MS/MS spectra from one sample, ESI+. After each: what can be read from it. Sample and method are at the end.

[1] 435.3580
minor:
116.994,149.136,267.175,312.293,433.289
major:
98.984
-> [M+H]+ of C24H51O4P; a weak lead is Tris(2-ethylhexyl)phosphate, CCCCC(CC)COP(=O)(OCC(CC)CCCC)OCC(CC)CCCC or something close to it. Likely class: Organic phosphoric acids and derivatives. A better scan would help confirm this. RT = 8.2 min.
Fragment ions: 98.984: H4O4P+
Chance of each structure for C24H51O4P [M+H]+: Tris(2-ethylhexyl)phosphate, CCCCC(CC)COP(=O)(OCC(CC)CCCC)OCC(CC)CCCC 0.35; didodecyl hydrogen phosphate, CCCCCCCCCCCCOP(=O)(O)OCCCCCCCCCCCC 0.04; trioctyl phosphate, CCCCCCCCOP(=O)(OCCCCCCCC)OCCCCCCCC 0.04; none of these 0.57

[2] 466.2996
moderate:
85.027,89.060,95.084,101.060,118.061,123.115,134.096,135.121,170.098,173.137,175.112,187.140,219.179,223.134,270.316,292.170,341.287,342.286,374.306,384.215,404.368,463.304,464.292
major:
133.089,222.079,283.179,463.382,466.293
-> Best ion formula, uncertain: C26H44NO4S+. A better scan would help confirm this. RT = 8.5 min

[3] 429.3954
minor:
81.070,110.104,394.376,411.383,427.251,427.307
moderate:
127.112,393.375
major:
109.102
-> Ion formula C26H53O4+; adduct and structure open. A better scan would help confirm this. RT = 8.4 min.
Fragment ions: 411.383: C26H51O3+ (H2O lost); 127.112: C8H15O+; 109.102: C8H13+; 81.070: C6H9+

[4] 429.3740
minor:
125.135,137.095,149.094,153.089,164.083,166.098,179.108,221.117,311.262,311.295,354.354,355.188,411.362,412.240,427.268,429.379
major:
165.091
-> Ion formula C29H49O2+; adduct and structure open. A better scan would help confirm this. RT = 8.1 min.
Fragment ions: 411.362: C29H47O+ (H2O lost); 311.295: C20H39O2+ (C9H10 lost); 166.098: C10H14O2+•; 165.091: C10H13O2+; 137.095: C9H13O+

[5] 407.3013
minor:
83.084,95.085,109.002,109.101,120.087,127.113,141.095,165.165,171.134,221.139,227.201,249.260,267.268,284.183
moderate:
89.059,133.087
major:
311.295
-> Best ion formula, uncertain: C21H43O7+. A better scan would help confirm this. RT = 8.0 min.
Fragment ions: 311.295: C20H39O2+ (CH4O5 lost); 267.268: C18H35O+ (C3H8O6 lost); 227.201: C14H27O2+ (C7H16O5 lost); 221.139: C10H21O5+ (C11H22O2 lost); 165.165: C12H21+; 109.101: C8H13+; 95.085: C7H11+; 89.059: C4H9O2+
Chance of each structure for C21H42O7 [M+H]+: 9-(1,4,7,10,13,16-hexaoxacyclooctadec-2-yl)nonan-1-ol, OCCCCCCCCCC1COCCOCCOCCOCCOCCO1 0.13; 2-(octoxymethyl)-1,4,7,10,13,16-hexaoxacyclooctadecane, CCCCCCCCOCC1COCCOCCOCCOCCOCCO1 0.04; none of these 0.83

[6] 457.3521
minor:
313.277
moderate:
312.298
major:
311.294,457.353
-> Best ion formula, uncertain: C26H49O6+. RT = 8.1 min.
Fragment ions: 457.353: precursor; 311.294: C20H39O2+ (C6H10O4 lost)
Chance of each structure for C26H48O6 [M+H]+: 6-(2-octadecanoyloxyethoxy)-6-oxohexanoic acid, CCCCCCCCCCCCCCCCCC(=O)OCCOC(=O)CCCCC(=O)O 0.45; none of these 0.55

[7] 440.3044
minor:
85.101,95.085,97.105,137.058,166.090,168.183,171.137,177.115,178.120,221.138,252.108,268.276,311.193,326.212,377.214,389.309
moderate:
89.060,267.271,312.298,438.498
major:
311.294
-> Fragments with one fitting formula: 95.085 C7H11+, 89.060 C4H9O2+, 85.101 C6H13+. No formula scored well. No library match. RT = 8.0 min

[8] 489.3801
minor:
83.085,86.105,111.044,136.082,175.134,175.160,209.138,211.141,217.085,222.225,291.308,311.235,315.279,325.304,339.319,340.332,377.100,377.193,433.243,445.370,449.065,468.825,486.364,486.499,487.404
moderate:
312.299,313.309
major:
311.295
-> Best ion formula, uncertain: C27H53O7+. A better scan would help confirm this. RT = 8.5 min.
Fragment ions: 313.309: C20H41O2+ (C7H12O5 lost); 311.295: C20H39O2+ (C7H14O5 lost); 209.138: C9H21O5+; 175.134: C9H19O3+; 111.044: C6H7O2+; 83.085: C6H11+

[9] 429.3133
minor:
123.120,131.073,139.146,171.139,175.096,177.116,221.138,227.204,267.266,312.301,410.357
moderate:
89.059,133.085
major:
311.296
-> Best ion formula, uncertain: C26H41N2O3+. A better scan would help confirm this. RT = 7.9 min

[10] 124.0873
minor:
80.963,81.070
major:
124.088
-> Ion formula C6H10N3+; adduct and structure open. A better scan would help confirm this. RT = 8.2 min

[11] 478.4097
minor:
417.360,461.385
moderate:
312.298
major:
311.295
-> Ion formula C26H56NO6+; adduct and structure open. Some main peaks are unassigned, so the spectrum may be mixed. RT = 8.2 min

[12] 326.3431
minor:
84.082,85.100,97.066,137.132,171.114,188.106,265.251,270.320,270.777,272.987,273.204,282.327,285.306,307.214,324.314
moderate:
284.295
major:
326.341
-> Ion formula C21H44NO+; adduct and structure open. A better scan would help confirm this. RT = 8.4 min

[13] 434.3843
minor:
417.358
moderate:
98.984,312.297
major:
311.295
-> Ion formula C24H52NO5+; adduct and structure open. Some main peaks are unassigned, so the spectrum may be mixed. RT = 8.2 min

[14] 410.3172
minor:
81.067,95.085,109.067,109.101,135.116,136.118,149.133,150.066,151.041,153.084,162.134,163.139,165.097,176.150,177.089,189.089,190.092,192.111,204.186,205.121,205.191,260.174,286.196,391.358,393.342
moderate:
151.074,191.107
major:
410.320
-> Fragments with one fitting formula: 149.133 C11H17+, 135.116 C10H15+, 109.101 C8H13+, 95.085 C7H11+. No formula scored well. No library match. RT = 8.5 min

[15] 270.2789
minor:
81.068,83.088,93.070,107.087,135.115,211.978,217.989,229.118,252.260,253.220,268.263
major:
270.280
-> Best ion formula, uncertain: C17H36NO+. RT = 8.2 min

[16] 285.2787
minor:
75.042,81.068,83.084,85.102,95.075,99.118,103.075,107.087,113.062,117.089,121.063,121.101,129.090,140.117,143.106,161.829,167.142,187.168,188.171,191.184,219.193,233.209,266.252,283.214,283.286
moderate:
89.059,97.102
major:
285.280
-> Tentatively the lipid FA 18:0 (C18H36O2, [M+H]+). RT = 8.1 min

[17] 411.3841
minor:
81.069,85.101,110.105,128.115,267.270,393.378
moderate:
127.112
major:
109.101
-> C26H51O3+; most likely C26H50O3 as [M+H]+. No structure assigned. A better scan would help confirm this. RT = 8.3 min.
Fragment ions: 267.270: C18H35O+ (C8H16O2 lost); 127.112: C8H15O+; 109.101: C8H13+; 85.101: C6H13+; 81.069: C6H9+
Chance of each structure for C26H50O3 [M+H]+: 4-(oxolan-2-yl)butan-2-yl octadecanoate, CCCCCCCCCCCCCCCCCC(=O)OC(C)CCC1CCCO1 0.13; octyl (Z,12R)-12-hydroxyoctadec-9-enoate, CCCCCCCCOC(=O)CCCCCCCC=CCC(O)CCCCCC 0.03; none of these 0.84

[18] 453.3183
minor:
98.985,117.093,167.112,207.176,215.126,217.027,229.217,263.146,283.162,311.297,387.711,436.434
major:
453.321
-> Best ion formula, uncertain: C24H46NaO6+. A better scan would help confirm this. RT = 8.0 min

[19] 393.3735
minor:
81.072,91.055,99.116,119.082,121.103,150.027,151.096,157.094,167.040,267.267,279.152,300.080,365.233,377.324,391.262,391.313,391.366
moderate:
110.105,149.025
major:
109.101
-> Best ion formula, uncertain: C26H49O2+. A better scan would help confirm this. RT = 8.4 min.
Fragment ions: 267.267: C18H35O+ (C8H14O lost); 109.101: C8H13+; 99.116: C7H15+; 91.055: C7H7+

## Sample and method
Sample origin: Homo sapiens
Acquired on: maXis impact HD
Extract: 90% ethanol-water
Material: stool (fecal swab)
Method: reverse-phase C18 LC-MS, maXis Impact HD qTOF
Study: American Gut Phase 1 - Metabolomics
